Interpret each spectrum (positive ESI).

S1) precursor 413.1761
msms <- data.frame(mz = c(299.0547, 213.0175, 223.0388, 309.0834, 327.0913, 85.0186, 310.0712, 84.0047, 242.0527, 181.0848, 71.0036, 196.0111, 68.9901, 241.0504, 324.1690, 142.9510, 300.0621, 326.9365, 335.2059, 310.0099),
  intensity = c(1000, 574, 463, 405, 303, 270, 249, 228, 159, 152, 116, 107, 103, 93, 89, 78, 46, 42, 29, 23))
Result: The ion is C18H30NaO9+. This scan alone may not settle the call. Elutes at 106 s.

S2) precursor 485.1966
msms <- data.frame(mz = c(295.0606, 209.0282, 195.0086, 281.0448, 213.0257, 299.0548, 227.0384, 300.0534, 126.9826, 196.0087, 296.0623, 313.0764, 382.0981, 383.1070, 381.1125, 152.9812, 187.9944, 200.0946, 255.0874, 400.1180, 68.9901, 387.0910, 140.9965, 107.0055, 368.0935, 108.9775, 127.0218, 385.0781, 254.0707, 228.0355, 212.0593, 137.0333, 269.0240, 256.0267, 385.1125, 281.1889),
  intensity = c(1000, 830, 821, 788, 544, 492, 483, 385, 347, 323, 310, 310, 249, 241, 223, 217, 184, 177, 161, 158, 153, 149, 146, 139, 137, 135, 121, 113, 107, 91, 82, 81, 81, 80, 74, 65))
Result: Ion C21H34NaO11+, likely [M+Na]+ of C21H34O11; structure open. Class: Carboxylic acids and derivatives. This scan alone may not settle the call. Elutes at 108 s.
Candidates for C21H34O11 [M+Na]+, with the chance of each: COC(=O)CC(C)OC(=O)CC(C)OC(=O)CC(C)OC(=O)CC(C)OC(=O)CC(C)O (in silico): 19%; something else: 81%

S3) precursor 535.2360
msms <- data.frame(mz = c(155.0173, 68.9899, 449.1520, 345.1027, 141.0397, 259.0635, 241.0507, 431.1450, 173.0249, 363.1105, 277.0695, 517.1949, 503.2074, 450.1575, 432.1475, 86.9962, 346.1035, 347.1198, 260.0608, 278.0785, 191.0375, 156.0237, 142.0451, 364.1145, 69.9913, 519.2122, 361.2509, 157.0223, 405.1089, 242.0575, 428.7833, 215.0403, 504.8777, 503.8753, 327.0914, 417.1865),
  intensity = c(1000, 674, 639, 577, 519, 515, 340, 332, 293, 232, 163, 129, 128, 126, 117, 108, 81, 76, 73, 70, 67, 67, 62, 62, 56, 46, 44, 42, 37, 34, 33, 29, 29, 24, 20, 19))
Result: Tentatively CC(O)CC(=O)OC(C)CC(=O)OC(C)CC(=O)OC(C)CC(=O)OC(C)CC(=O)OC(C)CC(=O)O (C24H38O13, [M+H]+). Class: Carboxylic acids and derivatives. This scan alone may not settle the call. Elutes at 110 s.
Candidates for C24H38O13 [M+H]+, with the chance of each: CC(O)CC(=O)OC(C)CC(=O)OC(C)CC(=O)OC(C)CC(=O)OC(C)CC(=O)OC(C)CC(=O)O: 61%; something else: 39%

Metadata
Source: Antarctic bacteria
Mass spectrometer: Agilent QTOF
Data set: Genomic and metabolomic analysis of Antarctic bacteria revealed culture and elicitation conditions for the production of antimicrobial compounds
